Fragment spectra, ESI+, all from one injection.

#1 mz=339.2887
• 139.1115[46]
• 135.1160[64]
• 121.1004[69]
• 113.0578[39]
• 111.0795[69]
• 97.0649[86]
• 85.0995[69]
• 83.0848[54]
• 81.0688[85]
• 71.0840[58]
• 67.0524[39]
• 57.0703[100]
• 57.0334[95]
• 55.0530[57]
Small ions: 97.0649 C6H9O+, 57.0703 C4H9+, 57.0334 C3H5O+. Candidate ion formulas, none certain: C21H39O3+ (score 0.54, explains 46%). Observed at 511 s.

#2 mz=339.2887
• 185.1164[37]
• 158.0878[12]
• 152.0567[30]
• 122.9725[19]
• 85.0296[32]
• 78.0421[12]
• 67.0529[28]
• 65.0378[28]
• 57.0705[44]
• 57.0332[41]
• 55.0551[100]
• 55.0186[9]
Tentative composition C21H39O3+. Estimated probability 0.79. Observed at 512 s.

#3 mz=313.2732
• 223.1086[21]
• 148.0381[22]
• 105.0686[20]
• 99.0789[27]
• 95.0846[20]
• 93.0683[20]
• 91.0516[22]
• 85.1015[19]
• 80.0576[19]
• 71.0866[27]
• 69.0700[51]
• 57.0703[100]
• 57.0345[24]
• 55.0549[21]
Ion formula C19H37O3+; adduct and structure open. Observed at 512 s.

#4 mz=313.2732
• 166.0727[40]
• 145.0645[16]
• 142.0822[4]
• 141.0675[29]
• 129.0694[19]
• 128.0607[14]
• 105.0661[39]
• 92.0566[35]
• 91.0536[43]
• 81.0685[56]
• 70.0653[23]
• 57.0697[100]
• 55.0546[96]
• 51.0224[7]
Small ions: 91.0536 C7H7+, 57.0697 C4H9+, 55.0546 C4H7+. Possible markers: 91.0536 (benzyl or tropylium). Observed at 512 s.

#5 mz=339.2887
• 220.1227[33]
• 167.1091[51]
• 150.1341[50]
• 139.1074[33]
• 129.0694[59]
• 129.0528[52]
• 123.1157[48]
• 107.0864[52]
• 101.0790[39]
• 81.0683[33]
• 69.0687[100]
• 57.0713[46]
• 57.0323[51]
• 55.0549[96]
Ion formula C21H39O3+; adduct and structure open. Observed at 513 s.

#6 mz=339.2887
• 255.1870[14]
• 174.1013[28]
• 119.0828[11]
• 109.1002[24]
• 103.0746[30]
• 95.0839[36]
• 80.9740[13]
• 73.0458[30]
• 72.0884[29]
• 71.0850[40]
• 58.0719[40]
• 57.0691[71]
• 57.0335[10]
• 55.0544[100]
Tentative composition C21H39O3+. Estimated probability 0.81. Observed at 513 s.

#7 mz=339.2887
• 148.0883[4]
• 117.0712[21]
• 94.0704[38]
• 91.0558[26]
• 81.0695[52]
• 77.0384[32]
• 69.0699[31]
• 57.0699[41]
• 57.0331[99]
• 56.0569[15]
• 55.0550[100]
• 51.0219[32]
Likely formula C21H38O3 ([M+H]+, ion C21H39O3+). Estimated probability 0.75. Observed at 513 s.
Ranked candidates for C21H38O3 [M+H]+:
Glycidyl oleate, CCCCCCCCC=CCCCCCCCC(=O)OCC1CO1: 35%
other: 65%

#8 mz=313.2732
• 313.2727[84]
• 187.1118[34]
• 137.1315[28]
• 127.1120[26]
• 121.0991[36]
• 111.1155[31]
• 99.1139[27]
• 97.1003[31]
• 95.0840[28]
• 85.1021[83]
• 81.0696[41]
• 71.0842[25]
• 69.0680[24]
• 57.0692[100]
Ion formula C19H37O3+; adduct and structure open. Estimated probability 1.00. Observed at 513 s.

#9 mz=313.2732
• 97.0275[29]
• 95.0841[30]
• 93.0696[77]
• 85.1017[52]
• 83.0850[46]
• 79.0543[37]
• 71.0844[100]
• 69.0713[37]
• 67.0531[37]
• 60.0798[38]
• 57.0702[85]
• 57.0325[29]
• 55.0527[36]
Ion formula C19H37O3+; adduct and structure open. A better scan would help confirm this. Estimated probability 0.93. Observed at 513 s.

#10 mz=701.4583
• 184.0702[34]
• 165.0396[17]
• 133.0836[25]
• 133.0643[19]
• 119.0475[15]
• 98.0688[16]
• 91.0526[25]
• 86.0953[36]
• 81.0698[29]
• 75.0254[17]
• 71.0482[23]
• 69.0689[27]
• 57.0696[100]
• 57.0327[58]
Small ions: 81.0698 C6H9+, 57.0696 C4H9+, 57.0327 C3H5O+. Observed at 514 s.

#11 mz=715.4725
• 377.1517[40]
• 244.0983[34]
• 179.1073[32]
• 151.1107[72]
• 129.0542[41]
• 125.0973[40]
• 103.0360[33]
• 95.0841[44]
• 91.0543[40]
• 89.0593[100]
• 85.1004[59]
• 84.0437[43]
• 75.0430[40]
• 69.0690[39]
Small ions: 89.0593 C4H9O2+, 85.1004 C6H13+, 84.0437 C4H6NO+. Possible markers: 89.0593 (polyethylene glycol unit), 84.0437 (glutamate or glutamine fragment). Observed at 514 s.

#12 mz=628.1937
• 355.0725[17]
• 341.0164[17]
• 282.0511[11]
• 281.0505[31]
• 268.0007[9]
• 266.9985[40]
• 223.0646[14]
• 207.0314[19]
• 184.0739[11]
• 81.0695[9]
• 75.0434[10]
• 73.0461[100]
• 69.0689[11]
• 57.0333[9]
Small ions: 81.0695 C6H9+, 75.0434 C3H7O2+, 57.0333 C3H5O+. Observed at 515 s.

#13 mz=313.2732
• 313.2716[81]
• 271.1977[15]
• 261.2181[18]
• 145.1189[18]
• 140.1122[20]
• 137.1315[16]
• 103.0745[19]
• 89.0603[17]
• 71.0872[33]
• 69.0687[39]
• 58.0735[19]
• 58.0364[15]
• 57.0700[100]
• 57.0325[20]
Ion formula C19H37O3+; adduct and structure open. Observed at 515 s.

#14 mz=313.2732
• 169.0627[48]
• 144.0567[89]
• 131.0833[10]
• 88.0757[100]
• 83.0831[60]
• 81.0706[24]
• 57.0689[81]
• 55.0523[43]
Tentative composition C19H37O3+. Some main peaks are unassigned, so the spectrum may be mixed. Observed at 515 s.

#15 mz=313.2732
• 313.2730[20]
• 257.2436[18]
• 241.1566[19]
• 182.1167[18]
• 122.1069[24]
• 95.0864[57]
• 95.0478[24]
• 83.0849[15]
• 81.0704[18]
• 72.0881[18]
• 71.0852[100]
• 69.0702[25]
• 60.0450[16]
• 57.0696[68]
Likely formula C19H36O3 ([M+H]+, ion C19H37O3+). Estimated probability 0.89. Observed at 516 s.

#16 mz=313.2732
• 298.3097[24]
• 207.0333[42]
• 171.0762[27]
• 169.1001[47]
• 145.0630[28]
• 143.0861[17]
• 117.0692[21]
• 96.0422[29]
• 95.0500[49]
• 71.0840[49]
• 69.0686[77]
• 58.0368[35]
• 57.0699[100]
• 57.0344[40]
Ion formula C19H37O3+; adduct and structure open. Observed at 516 s.

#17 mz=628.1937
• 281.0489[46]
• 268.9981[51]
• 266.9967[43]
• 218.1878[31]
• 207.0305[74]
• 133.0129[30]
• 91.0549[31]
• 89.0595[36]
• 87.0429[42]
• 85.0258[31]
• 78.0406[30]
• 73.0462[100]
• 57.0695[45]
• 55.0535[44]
Reads as siloxane background ion. A better scan would help confirm this. Estimated probability 0.93. Observed at 516 s.

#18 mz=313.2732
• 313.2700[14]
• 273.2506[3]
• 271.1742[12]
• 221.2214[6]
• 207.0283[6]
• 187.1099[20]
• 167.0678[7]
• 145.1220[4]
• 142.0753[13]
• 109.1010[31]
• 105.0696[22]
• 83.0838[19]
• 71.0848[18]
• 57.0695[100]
Ion formula C19H37O3+; adduct and structure open. Estimated probability 0.97. Observed at 517 s.

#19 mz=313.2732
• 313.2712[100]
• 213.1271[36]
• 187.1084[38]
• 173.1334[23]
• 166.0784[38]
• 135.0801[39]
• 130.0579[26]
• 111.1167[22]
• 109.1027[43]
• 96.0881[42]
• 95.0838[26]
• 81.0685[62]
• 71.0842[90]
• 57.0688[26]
Small ions: 111.1167 C8H15+. Observed at 518 s.

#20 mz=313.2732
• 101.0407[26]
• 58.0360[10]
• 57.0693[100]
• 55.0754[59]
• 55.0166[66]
Ion formula C19H37O3+; adduct and structure open. Observed at 518 s.

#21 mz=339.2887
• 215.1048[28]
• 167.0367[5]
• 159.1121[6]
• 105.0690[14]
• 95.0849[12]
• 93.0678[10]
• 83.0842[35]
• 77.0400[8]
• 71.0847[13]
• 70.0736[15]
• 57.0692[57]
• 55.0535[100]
Tentative composition C21H39O3+. Estimated probability 0.82. Observed at 519 s.

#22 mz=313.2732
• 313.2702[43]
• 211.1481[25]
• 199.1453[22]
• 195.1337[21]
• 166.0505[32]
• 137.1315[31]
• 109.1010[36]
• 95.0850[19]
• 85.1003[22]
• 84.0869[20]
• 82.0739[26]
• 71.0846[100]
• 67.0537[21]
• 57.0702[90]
Ion formula C19H37O3+; adduct and structure open. Estimated probability 0.99. Observed at 520 s.

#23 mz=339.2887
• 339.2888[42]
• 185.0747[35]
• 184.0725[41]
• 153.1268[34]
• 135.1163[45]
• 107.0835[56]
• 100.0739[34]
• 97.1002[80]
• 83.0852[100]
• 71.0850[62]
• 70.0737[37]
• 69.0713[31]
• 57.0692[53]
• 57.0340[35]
Small ions: 83.0852 C6H11+, 71.0850 C5H11+, 57.0692 C4H9+. Observed at 520 s.

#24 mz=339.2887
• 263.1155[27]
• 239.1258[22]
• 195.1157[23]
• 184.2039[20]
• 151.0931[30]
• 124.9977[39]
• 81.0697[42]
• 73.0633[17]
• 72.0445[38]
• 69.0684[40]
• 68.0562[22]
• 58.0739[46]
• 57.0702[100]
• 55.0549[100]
Likely formula C21H38O3 ([M+H]+, ion C21H39O3+). Observed at 520 s.

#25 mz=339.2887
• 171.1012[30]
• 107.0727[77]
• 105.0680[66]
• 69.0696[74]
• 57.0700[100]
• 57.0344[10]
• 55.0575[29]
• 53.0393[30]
Tentative composition C21H39O3+. Estimated probability 0.52. Observed at 520 s.

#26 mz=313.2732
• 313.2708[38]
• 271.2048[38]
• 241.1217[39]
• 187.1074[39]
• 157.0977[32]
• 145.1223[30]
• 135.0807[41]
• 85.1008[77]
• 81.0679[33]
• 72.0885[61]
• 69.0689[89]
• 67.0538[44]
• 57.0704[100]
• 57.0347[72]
Ion formula C19H37O3+; adduct and structure open. Observed at 521 s.

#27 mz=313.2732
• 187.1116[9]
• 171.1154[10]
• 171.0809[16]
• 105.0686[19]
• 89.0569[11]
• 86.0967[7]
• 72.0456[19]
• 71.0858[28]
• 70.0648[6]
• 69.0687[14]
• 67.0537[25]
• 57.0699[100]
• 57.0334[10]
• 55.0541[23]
Ion formula C19H37O3+; adduct and structure open. Estimated probability 0.99. Observed at 521 s.

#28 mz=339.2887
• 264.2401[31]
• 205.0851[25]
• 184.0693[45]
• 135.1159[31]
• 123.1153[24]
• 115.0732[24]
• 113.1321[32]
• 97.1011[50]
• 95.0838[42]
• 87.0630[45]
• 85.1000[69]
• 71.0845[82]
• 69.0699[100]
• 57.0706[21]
Tentative composition C21H39O3+. Observed at 521 s.

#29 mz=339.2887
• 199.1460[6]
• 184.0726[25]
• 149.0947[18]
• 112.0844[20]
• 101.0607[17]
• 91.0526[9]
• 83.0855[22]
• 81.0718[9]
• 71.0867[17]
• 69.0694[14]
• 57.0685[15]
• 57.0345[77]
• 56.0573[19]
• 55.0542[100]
Likely formula C21H38O3 ([M+H]+, ion C21H39O3+). Observed at 522 s.

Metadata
Sample origin: Tunicata
Mass spectrometer: 6545 Q-TOF LC/MS
Study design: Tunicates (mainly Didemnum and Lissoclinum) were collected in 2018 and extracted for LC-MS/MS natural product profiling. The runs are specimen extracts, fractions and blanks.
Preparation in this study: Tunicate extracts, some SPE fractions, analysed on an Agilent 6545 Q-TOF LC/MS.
Method: Agilent 6545 Q-TOF LC/MS
Material: tunicate
Data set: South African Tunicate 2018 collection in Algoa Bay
